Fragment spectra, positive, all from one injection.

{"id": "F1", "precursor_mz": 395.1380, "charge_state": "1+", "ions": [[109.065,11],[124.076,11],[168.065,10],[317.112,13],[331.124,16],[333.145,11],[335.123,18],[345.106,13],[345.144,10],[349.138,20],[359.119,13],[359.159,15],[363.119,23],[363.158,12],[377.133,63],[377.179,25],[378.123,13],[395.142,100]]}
Small ions: 109.065 C7H9O+. RT 2.5 min.

{"id": "F2", "precursor_mz": 312.1461, "charge_state": "1+", "ions": [[205.122,29,"C13H17O2+"],[206.081,13,"C11H12NO3+"],[220.096,17,"C12H14NO3+ (C3H8O3 lost)"],[234.075,11,"C12H12NO4+ (C3H10O2 lost)"],[234.112,16,"C13H16NO3+ (C2H6O3 lost)"],[238.144,28,"C13H20NO3+ (C2H2O3 lost)"],[248.090,17],[252.123,22,"C13H18NO4+ (C2H4O2 lost)"],[252.159,11],[266.102,12,"C13H16NO5+ (C2H6O lost)"],[276.087,11],[276.124,20,"C15H18NO4+ (2 H2O lost)"],[280.120,16],[294.098,33],[294.135,29],[294.174,15],[295.129,15],[312.147,100,"C15H22NO6+ (precursor)"]]}
C15H22NO6+; most likely C15H21NO6 as [M+H]+. No structure assigned. RT 2.5 min.
Structure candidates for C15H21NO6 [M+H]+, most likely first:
  Domoic acid, CC(=CC=CC(C)C(=O)O)C1CNC(C(=O)O)C1CC(=O)O 0.38
  something else 0.62

{"id": "F3", "precursor_mz": 279.1339, "charge_state": "1+", "ions": [[124.076,2,"C7H10NO+"],[149.024,2,"C8H5O3+"],[177.103,3,"C10H13N2O+"],[201.104,3],[219.057,21],[219.114,6],[229.098,5,"C13H13N2O2+ (CH6O2 lost)"],[233.130,6],[234.113,3,"C13H16NO3+ (CH3NO lost)"],[235.143,3,"C13H19N2O2+ (CO2 lost)"],[247.108,11,"C13H15N2O3+ (CH4O lost)"],[247.144,2],[261.086,2],[261.124,26,"C14H17N2O3+ (H2O lost)"],[261.159,3],[262.107,3,"C14H16NO4+ (NH3 lost)"],[265.118,2,"C13H17N2O4+ (CH2 lost)"],[279.135,100,"C14H19N2O4+ (precursor)"]]}
Best ion formula, uncertain: C14H19N2O4+. This scan alone may not settle the call. RT 2.6 min.

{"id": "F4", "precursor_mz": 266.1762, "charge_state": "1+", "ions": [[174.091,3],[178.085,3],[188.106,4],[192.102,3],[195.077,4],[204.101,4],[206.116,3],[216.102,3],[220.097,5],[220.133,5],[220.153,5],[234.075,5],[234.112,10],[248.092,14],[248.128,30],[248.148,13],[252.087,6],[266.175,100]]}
Best ion formula, uncertain: C15H24NO3+. Another ion of the same compound would help confirm this. RT 2.6 min.

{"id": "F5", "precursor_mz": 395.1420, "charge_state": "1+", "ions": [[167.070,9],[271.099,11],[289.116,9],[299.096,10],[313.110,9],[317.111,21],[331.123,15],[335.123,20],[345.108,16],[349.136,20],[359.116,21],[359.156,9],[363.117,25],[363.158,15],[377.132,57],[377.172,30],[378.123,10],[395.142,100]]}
Neutral losses: H2O to 377.132, CH4O to 363.117, CH2O2 to 349.136. RT 2.6 min.

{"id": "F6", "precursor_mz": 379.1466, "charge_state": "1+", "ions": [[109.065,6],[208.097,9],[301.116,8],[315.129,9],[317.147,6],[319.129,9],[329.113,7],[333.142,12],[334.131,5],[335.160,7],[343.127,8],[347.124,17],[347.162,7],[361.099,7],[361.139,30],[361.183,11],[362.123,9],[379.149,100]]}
Neutral losses: 2 H2O to 343.127, CH2O2 to 333.142. Small ions: 109.065 C7H9O+. RT 2.6 min.

{"id": "F7", "precursor_mz": 251.1399, "charge_state": "1+", "ions": [[124.076,3,"C7H10NO+"],[138.091,3,"C8H12NO+"],[145.101,3,"C11H13+"],[164.107,3,"C10H14NO+ (C3H5NO2 lost)"],[177.103,6,"C10H13N2O+ (C3H6O2 lost)"],[178.087,3,"C10H12NO2+ (C3H7NO lost)"],[189.103,4],[191.083,5],[191.119,4],[205.137,4],[206.118,5,"C12H16NO2+ (CH3NO lost)"],[215.119,5],[219.078,7],[219.113,11,"C12H15N2O2+ (CH4O lost)"],[233.094,15],[233.130,16,"C13H17N2O2+ (H2O lost)"],[234.113,6,"C13H16NO3+ (NH3 lost)"],[251.140,100,"C13H19N2O3+ (precursor)"]]}
Best ion formula, uncertain: C13H19N2O3+. This scan alone may not settle the call. RT 2.6 min.
Structure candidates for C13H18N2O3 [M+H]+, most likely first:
  Cladosin C (major tautomer), CC(C)=C1NC(=O)C(C(=N)C=CCC(C)O)=C1O 0.10
  something else 0.90

{"id": "F8", "precursor_mz": 337.1398, "charge_state": "1+", "ions": [[111.044,5,"C6H7O2+"],[138.091,6,"C8H12NO+"],[139.039,8,"C7H7O3+"],[166.050,4,"C8H8NO3+"],[169.050,11,"C8H9O4+"],[259.108,6,"C14H15N2O3+ (C2H6O3 lost)"],[273.118,4],[275.139,4,"C15H19N2O3+ (CH2O3 lost)"],[277.118,7,"C14H17N2O4+ (C2H4O2 lost)"],[287.104,7,"C15H15N2O4+ (CH6O2 lost)"],[291.133,6,"C15H19N2O4+ (CH2O2 lost)"],[301.118,13,"C16H17N2O4+ (2 H2O lost)"],[305.113,18,"C15H17N2O5+ (CH4O lost)"],[305.150,7],[319.129,33,"C16H19N2O5+ (H2O lost)"],[319.166,9],[320.114,5,"C16H18NO6+ (NH3 lost)"],[337.139,100,"C16H21N2O6+ (precursor)"]]}
Best ion formula, uncertain: C16H21N2O6+. RT 2.6 min.

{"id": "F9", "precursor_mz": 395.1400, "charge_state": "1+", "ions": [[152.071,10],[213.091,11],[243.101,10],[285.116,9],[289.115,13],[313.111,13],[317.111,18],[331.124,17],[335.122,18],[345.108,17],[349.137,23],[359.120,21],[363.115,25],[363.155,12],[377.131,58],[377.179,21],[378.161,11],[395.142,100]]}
Reads as calcium adduct ion (CaC13H29N3O6S+). RT 2.6 min.

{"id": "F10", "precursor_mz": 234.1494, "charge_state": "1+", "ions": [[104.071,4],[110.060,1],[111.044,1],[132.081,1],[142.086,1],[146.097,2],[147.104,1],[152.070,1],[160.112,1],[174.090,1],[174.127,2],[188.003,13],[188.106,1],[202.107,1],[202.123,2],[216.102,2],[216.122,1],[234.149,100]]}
Best ion formula, uncertain: C14H20NO2+. RT 2.6 min.

{"id": "F11", "precursor_mz": 333.1442, "charge_state": "1+", "ions": [[95.049,3,"C6H7O+"],[110.060,3,"C6H8NO+"],[125.060,3,"C7H9O2+"],[127.076,3,"C7H11O2+"],[141.055,3,"C7H9O3+"],[227.107,3,"C15H15O2+"],[241.096,4,"C14H13N2O2+ (C3H8O3 lost)"],[259.108,3,"C14H15N2O3+ (C3H6O2 lost)"],[273.122,3,"C15H17N2O3+ (C2H4O2 lost)"],[283.108,3,"C16H15N2O3+ (CH6O2 lost)"],[287.134,4],[289.155,3,"C16H21N2O3+ (CO2 lost)"],[291.133,3,"C15H19N2O4+ (C2H2O lost)"],[301.118,9,"C16H17N2O4+ (CH4O lost)"],[315.097,7],[315.134,26,"C17H19N2O4+ (H2O lost)"],[315.168,5],[333.145,100,"C17H21N2O5+ (precursor)"]]}
C17H21N2O5+; most likely C17H20N2O5 as [M+H]+. No structure assigned. RT 2.6 min.

{"id": "F12", "precursor_mz": 341.1336, "charge_state": "1+", "ions": [[124.076,23,"C7H10NO+"],[175.075,25,"C11H11O2+"],[203.070,23,"C12H11O3+"],[263.102,28,"C13H15N2O4+ (C2H6O3 lost)"],[277.111,31],[278.103,26,"C14H16NO5+ (CH5NO2 lost)"],[281.112,30,"C13H17N2O5+ (C2H4O2 lost)"],[291.097,27,"C14H15N2O5+ (CH6O2 lost)"],[291.133,24],[295.127,30,"C14H19N2O5+ (CH2O2 lost)"],[305.105,28],[306.098,28,"C15H16NO6+ (H2O + NH3 lost)"],[309.107,50,"C14H17N2O6+ (CH4O lost)"],[309.144,38],[323.123,94,"C15H19N2O6+ (H2O lost)"],[323.162,51],[324.109,47,"C15H18NO7+ (NH3 lost)"],[341.131,100,"C15H21N2O7+ (precursor)"]]}
Best ion formula, uncertain: C15H21N2O7+. Another ion of the same compound would help confirm this. RT 2.6 min.

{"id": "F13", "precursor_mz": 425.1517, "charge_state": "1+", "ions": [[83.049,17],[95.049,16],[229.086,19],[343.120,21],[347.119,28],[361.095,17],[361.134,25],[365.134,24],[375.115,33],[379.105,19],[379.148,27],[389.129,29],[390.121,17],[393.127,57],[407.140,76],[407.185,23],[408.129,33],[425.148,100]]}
Neutral losses: H2O to 407.140, CH4O to 393.127. Small ions: 95.049 C6H7O+, 83.049 C5H7O+. RT 2.6 min.

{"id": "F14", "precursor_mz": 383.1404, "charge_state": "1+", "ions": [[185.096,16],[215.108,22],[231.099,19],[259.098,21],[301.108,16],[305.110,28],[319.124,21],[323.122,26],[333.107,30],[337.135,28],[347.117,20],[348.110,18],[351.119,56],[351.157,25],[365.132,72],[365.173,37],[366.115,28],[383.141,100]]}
Reads as calcium adduct ion (CaC12H29N3O6S+). This scan alone may not settle the call. RT 2.6 min.

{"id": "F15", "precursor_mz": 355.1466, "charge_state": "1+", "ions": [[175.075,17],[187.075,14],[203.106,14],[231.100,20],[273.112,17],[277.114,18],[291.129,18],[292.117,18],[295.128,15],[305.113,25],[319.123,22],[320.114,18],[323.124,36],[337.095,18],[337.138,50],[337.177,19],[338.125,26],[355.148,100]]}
Reads as calcium adduct ion (CaC13H31O6S+). This scan alone may not settle the call. RT 2.7 min.

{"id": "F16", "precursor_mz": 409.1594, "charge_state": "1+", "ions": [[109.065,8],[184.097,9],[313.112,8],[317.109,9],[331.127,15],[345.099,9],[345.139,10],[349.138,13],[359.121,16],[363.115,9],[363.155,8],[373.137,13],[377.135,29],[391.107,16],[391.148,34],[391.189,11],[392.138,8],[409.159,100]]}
Neutral losses: H2O to 391.148, CH4O to 377.135, 2 H2O to 373.137, C2H4O2 to 349.138. Small ions: 109.065 C7H9O+. RT 2.7 min.

{"id": "F17", "precursor_mz": 383.1427, "charge_state": "1+", "ions": [[138.055,17,"C7H8NO2+"],[175.076,18,"C11H11O2+"],[201.091,18,"C13H13O2+"],[287.095,19],[301.108,23],[305.109,32,"C12H19NO8+•"],[319.123,31],[320.113,17,"C16H18NO6+ (CH5NO2 lost)"],[323.122,20,"C15H19N2O6+ (C2H4O2 lost)"],[333.106,32,"C16H17N2O6+ (CH6O2 lost)"],[337.139,25,"C16H21N2O6+ (CH2O2 lost)"],[347.117,32],[351.118,64,"C16H19N2O7+ (CH4O lost)"],[351.157,21],[365.131,86],[365.176,33],[366.116,28],[383.141,100,"C17H23N2O8+ (precursor)"]]}
Best ion formula, uncertain: C17H23N2O8+. This scan alone may not settle the call. RT 2.7 min.

{"id": "F18", "precursor_mz": 379.1489, "charge_state": "1+", "ions": [[144.065,7,"C6H10NO3+"],[164.107,8,"C10H14NO+"],[213.091,7,"C14H13O2+"],[269.119,8,"C17H17O3+"],[301.114,13,"C13H19NO7+•"],[315.127,9],[317.149,8,"C17H21N2O4+ (CH2O3 lost)"],[319.128,12,"C16H19N2O5+ (C2H4O2 lost)"],[329.114,8,"C17H17N2O5+ (CH6O2 lost)"],[333.142,13],[343.125,10],[347.124,26,"C17H19N2O6+ (CH4O lost)"],[347.162,11],[361.138,39,"C18H21N2O6+ (H2O lost)"],[361.176,14],[361.214,7],[362.122,9,"C18H20NO7+ (NH3 lost)"],[379.148,100,"C18H23N2O7+ (precursor)"]]}
Best ion formula, uncertain: C18H23N2O7+. The call may need more than this one scan. RT 2.7 min.

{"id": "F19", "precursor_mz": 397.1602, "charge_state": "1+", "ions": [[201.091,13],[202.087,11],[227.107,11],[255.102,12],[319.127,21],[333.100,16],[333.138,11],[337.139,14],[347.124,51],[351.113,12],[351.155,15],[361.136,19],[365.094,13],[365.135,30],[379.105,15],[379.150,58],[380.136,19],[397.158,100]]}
Neutral losses: H2O to 379.150, CH4O to 365.135, CH2O2 to 351.155, C2H4O2 to 337.139. Ranked ion formulas (unconfirmed): C18H25N2O8+, score 0.88. If right, neutral C18H24N2O8, [M+H]+. Assuming C18H25N2O8+: assigned ions: 379.150 C18H23N2O7+, 365.135 C17H21N2O7+, 351.155 C17H23N2O6+, 347.124 C17H19N2O6+, 337.139 C16H21N2O6+, 255.102 C16H15O3+, 227.107 C15H15O2+, 202.087 C12H12NO2+, 201.091 C13H13O2+. RT 2.7 min.

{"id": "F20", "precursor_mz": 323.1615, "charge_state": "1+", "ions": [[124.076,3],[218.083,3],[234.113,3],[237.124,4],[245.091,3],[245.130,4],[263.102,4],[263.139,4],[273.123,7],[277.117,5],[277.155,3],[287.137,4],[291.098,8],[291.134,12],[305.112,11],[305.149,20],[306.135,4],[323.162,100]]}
Neutral losses: NH3 to 306.135, CH2O2 to 277.155. Small ions: 124.076 C7H10NO+. RT 2.7 min.

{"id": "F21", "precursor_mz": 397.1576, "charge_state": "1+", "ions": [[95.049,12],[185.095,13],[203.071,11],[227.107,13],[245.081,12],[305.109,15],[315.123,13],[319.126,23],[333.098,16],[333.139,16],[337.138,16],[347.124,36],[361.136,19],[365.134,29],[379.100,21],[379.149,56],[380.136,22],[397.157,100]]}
Reads as calcium adduct ion (CaC15H33O7S+). RT 2.7 min.

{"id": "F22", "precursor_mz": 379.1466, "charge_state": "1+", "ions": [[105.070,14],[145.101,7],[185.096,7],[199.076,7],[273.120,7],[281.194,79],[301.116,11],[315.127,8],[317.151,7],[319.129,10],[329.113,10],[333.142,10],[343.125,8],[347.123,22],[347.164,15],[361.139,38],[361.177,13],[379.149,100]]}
Neutral losses: 2 H2O to 343.125, CH2O2 to 333.142. Small ions: 145.101 C11H13+, 105.070 C8H9+. RT 2.7 min.

{"id": "F23", "precursor_mz": 351.1541, "charge_state": "1+", "ions": [[164.070,7,"C9H10NO2+"],[259.106,4,"C11H17NO6+•"],[273.122,7,"C12H19NO6+•"],[275.139,11,"C15H19N2O3+ (C2H4O3 lost)"],[277.118,6,"C14H17N2O4+ (C3H6O2 lost)"],[287.132,4],[291.133,7,"C15H19N2O4+ (C2H4O2 lost)"],[301.118,13,"C16H17N2O4+ (CH6O2 lost)"],[305.148,6,"C16H21N2O4+ (CH2O2 lost)"],[307.165,4,"C16H23N2O4+ (CO2 lost)"],[315.129,4],[319.092,5],[319.129,25,"C16H19N2O5+ (CH4O lost)"],[333.105,7],[333.144,26,"C17H21N2O5+ (H2O lost)"],[333.182,4],[334.130,6,"C17H20NO6+ (NH3 lost)"],[351.155,100,"C17H23N2O6+ (precursor)"]]}
Best ion formula, uncertain: C17H23N2O6+. RT 2.7 min.

{"id": "F24", "precursor_mz": 355.1492, "charge_state": "1+", "ions": [[86.097,19,"C5H12N+"],[95.060,17,"C5H7N2+"],[112.087,68],[175.075,16,"C11H11O2+"],[217.084,18],[277.116,23],[291.127,18],[292.118,17,"C15H18NO5+ (CH5NO2 lost)"],[295.129,22,"C14H19N2O5+ (C2H4O2 lost)"],[305.112,27,"C15H17N2O5+ (CH6O2 lost)"],[310.129,16,"C15H20NO6+ (CH3NO lost)"],[319.122,22],[320.114,23,"C16H18NO6+ (H2O + NH3 lost)"],[323.124,52,"C15H19N2O6+ (CH4O lost)"],[337.138,60,"C16H21N2O6+ (H2O lost)"],[337.178,20],[338.122,25,"C16H20NO7+ (NH3 lost)"],[355.146,100,"C16H23N2O7+ (precursor)"]]}
Best ion formula, uncertain: C16H23N2O7+. Another ion of the same compound would help confirm this. RT 2.7 min.

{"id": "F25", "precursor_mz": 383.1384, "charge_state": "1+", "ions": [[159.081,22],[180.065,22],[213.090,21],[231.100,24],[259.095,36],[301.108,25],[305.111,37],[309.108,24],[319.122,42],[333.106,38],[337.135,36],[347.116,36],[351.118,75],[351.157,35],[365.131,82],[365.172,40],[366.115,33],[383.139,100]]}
Reads as calcium adduct ion (CaC12H29N3O6S+). This scan alone may not settle the call. RT 2.7 min.

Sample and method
Source given for the study: environmental samples
MS platform: Q Exactive
Run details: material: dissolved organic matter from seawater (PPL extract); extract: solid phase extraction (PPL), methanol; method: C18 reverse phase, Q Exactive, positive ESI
Dataset: Lab ETNP 2017 and 2018
